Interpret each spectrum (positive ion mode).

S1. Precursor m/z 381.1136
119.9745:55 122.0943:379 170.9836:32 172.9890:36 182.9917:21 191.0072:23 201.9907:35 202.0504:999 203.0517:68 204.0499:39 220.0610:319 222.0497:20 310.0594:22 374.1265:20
The ion is C12H26N2NaO6S2+. RT = 0.9 min

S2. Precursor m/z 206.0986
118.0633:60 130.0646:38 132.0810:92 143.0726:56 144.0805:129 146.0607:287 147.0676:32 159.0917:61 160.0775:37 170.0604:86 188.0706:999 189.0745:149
Low-mass fragments fit 144.0805 C10H10N+, 132.0810 C9H10N+. No formula scored well. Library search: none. RT = 1.0 min

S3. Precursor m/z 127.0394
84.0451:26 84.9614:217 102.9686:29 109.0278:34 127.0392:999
Tentative composition C6H7O3+. RT = 1.1 min

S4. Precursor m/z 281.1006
83.0856:70[C6H11+] 95.0857:114 97.1028:48 98.9739:48 106.0515:77 112.9914:46 123.0820:65 123.1172:82 125.1336:58 136.0628:999[C5H6N5+] 144.0665:46[C6H10NO3+] 150.0511:63[C3H8N3O4+] 162.0397:554 162.1025:56[C9H12N3+] 162.1352:53 164.1921:56 171.9021:63 186.1045:39 186.9977:46 192.9312:53 197.1904:65 207.0205:44 216.9251:53 227.9981:44 236.9586:63 241.0323:44 246.0802:77 246.2255:44 256.9645:56 275.0020:41 281.1014:411[C10H13N6O4+ precursor]
C10H13N6O4+; most likely C10H12N6O4 as [M+H]+. No structure assigned. A better scan would help confirm this. RT = 1.1 min.
Chance of each structure for C10H12N6O4 [M+H]+: 3-hydroxy-2-(7H-purin-6-ylcarbamoylamino)butanoic acid, CC(O)C(NC(=O)Nc1ncnc2nc[nH]c12)C(=O)O (0.12); none of these (0.88)

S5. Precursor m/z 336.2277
86.1091:22 107.0475:17 121.0651:29[C8H9O+] 131.0540:12 140.0686:23 150.0618:14 162.0533:16 175.0497:24 178.0930:19 181.0357:25 182.0807:16 188.1755:13 204.0268:15 204.1786:14 205.1329:19 206.0748:24 206.1180:517[C12H16NO2+] 207.0937:13 207.1185:75 208.1250:22 221.0358:17 225.9842:18 237.0277:33 250.1393:19 252.9794:29 253.0504:15 262.0225:16 268.9422:17 278.1361:17 297.0674:14 304.9439:17 318.2089:13 319.2027:28[C18H27N2O3+ loss of NH3] 333.3944:24 334.1571:19 336.2291:999[C18H30N3O3+ precursor]
C18H30N3O3+; most likely C18H29N3O3 as [M+H]+. No structure assigned. A better scan would help confirm this. RT = 1.5 min.
Chance of each structure for C18H29N3O3 [M+H]+: CC(=O)NCCCCNCCCNC(=O)CCc1ccc(O)cc1 (in silico) (0.18); none of these (0.82)

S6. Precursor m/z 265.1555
87.1000:62 89.1135:156 114.0917:137[C6H12NO+] 117.0358:75 126.0256:91 137.0608:999[C8H9O2+] 138.0643:48 145.0280:134[C9H5O2+] 146.0321:51 151.0673:43 156.1161:72 177.0056:62 177.0522:113 179.0224:97 179.0674:218 180.0780:62 196.9936:67 220.9543:62 232.1398:64 243.0537:75 247.1358:43 249.9441:70 250.1097:97 250.1444:660
[M+H]+ of C14H20N2O3; a weak lead is Feruloylputrescine, COc1cc(C=CC(=O)NCCCCN)ccc1O or something close to it. A better scan would help confirm this. RT = 1.2 min.
Chance of each structure for C14H20N2O3 [M+H]+: Feruloylputrescine, COc1cc(C=CC(=O)NCCCCN)ccc1O (0.36); COc1ccc(C=CC(=O)NCCCCN)cc1O (0.18); none of these (0.46)

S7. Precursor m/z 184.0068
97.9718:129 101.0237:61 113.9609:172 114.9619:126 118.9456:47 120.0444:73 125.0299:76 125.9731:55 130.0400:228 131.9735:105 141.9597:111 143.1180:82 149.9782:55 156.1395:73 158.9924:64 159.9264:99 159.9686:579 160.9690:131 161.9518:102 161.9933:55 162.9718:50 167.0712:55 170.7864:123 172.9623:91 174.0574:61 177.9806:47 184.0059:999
Reads as inorganic or metal-containing ion. RT = 0.8 min

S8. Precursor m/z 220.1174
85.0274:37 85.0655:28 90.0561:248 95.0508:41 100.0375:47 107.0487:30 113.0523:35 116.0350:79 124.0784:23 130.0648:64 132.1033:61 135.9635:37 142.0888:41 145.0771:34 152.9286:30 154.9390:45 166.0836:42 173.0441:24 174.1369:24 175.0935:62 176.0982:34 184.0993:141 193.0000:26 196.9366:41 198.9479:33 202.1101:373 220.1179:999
The ion is C9H18NO5+. A better scan would help confirm this. RT = 0.7 min

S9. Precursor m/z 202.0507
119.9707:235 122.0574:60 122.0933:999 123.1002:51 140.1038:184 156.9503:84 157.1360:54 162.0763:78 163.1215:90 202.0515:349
The ion is C6H13NNaO3S+. A better scan would help confirm this. RT = 0.9 min

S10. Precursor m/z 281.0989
83.0863:73[C6H11+] 101.9875:41 104.0513:60 108.0451:57[C6H6NO+] 120.0639:101 122.9722:48 130.0489:44 133.0327:67 136.0622:999[C5H6N5+] 137.0716:55[C7H9N2O+] 149.0204:46 149.1322:37 162.0388:188 171.0295:41 173.0134:46 181.1523:64 187.0617:46[C9H7N4O+ loss of CH6N2O3] 192.8727:46 206.9448:53 211.0748:76 213.0090:69 214.9888:41 220.0182:57 229.1117:37 234.9203:76 243.0385:39 247.2427:55 254.9298:67 257.0527:44 257.8918:53 263.1594:60 268.9834:69 275.9878:37 279.1937:39 281.1008:549[C10H13N6O4+ precursor]
C10H13N6O4+; most likely C10H12N6O4 as [M+H]+. No structure assigned. A better scan would help confirm this. RT = 1.1 min.
Chance of each structure for C10H12N6O4 [M+H]+: 3-hydroxy-2-(7H-purin-6-ylcarbamoylamino)butanoic acid, CC(O)C(NC(=O)Nc1ncnc2nc[nH]c12)C(=O)O (0.12); none of these (0.88)

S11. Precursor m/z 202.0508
84.0456:124[C4H6NO+] 109.1037:118 119.9720:183 122.0725:73 122.0944:999[C6H13NNa+ loss of SO3] 123.1033:66 126.0516:86 136.9556:69 140.0279:111 140.1063:194 155.9749:55 169.0907:66 177.9846:83 178.9689:86 187.0955:73 197.0063:62 202.0506:439[C6H13NNaO3S+ precursor]
[M+Na]+ of C6H13NO3S, probably Cyclamate, O=S(=O)(O)NC1CCCCC1. Likely class: Organic sulfuric acids and derivatives. A better scan would help confirm this. RT = 0.9 min.
Chance of each structure for C6H13NO3S [M+Na]+: Cyclamate, O=S(=O)(O)NC1CCCCC1 (0.73); none of these (0.27)

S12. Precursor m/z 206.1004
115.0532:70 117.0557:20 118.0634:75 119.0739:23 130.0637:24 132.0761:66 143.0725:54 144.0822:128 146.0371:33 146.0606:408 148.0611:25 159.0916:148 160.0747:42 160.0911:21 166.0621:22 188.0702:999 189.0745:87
Low-mass fragments fit 144.0822 C10H10N+. No formula scored well. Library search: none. RT = 1.0 min

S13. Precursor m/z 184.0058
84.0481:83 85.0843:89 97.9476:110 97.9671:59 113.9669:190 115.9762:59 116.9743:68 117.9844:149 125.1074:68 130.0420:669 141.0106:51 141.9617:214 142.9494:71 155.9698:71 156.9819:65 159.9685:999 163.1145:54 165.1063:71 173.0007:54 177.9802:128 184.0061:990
Reads as inorganic or metal-containing ion. RT = 0.8 min

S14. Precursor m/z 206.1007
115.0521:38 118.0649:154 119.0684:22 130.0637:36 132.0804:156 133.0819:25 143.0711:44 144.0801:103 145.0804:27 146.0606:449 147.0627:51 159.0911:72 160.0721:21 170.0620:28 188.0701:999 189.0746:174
Low-mass fragments fit 132.0804 C9H10N+, 118.0649 C8H8N+. No formula scored well. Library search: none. RT = 1.0 min

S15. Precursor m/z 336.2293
86.0970:21[C5H12N+] 107.0453:21[C2H7N2O3+] 114.0895:23 117.0955:23 146.0637:28 159.9681:21 161.0120:19 162.9775:18 167.0007:18 171.1411:25 172.9774:24 181.0560:24 190.9972:24 195.0076:29 202.0142:21 205.9930:19 206.1173:419[C12H16NO2+] 207.1265:77[C12H17NO2+•] 221.0148:21 222.0748:20 238.0291:24 247.1979:24 251.1662:24[C15H23O3+ loss of C3H7N3] 258.9611:19 266.0090:19 287.0377:24 287.0684:23 289.0381:28 294.9207:26 303.0049:26 308.8889:25 311.1842:21 319.2022:43[C18H27N2O3+ loss of NH3] 329.7964:25 334.2095:41 336.2295:999[C18H30N3O3+ precursor]
C18H30N3O3+; most likely C18H29N3O3 as [M+H]+. No structure assigned. A better scan would help confirm this. RT = 1.5 min.
Chance of each structure for C18H29N3O3 [M+H]+: CC(=O)NCCCCNCCCNC(=O)CCc1ccc(O)cc1 (in silico) (0.18); none of these (0.82)

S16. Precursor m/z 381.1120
81.0356:61 83.0843:76 113.9627:58 119.9740:64 122.0743:161 122.0946:631 123.0982:88 130.0654:70[C9H8N+] 140.1029:108 155.0949:102 157.0190:88 191.9710:82 197.0913:73 202.0506:999[C11H8NO3+] 203.0505:161 204.0271:58 205.0416:105 220.0600:362[C11H10NO4+] 221.0674:53 243.0745:53 252.0730:64 258.9235:58 283.1467:58[C17H19N2O2+ loss of H2O4S] 293.1057:55 294.7089:158 301.1569:55[C17H21N2O3+ loss of SO3] 321.2164:58 328.0669:93[C17H14NO4S+ loss of 2 H2O + NH3] 330.8983:64 350.0259:73 356.0755:55 357.1213:108 369.1211:102 373.9848:73 374.8724:88 379.3100:55
Tentative composition C17H21N2O6S+. RT = 0.9 min

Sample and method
Organism: Homo sapiens
Instrument: impact
Sample: clinical group: healthy; extract: ethanol-water (9:1); material: feces; time: day 6; method: C18 reverse phase, ESI positive, Maxis Impact HD
Title: Malawi Legume Study
Tags: Stool, metabolomics
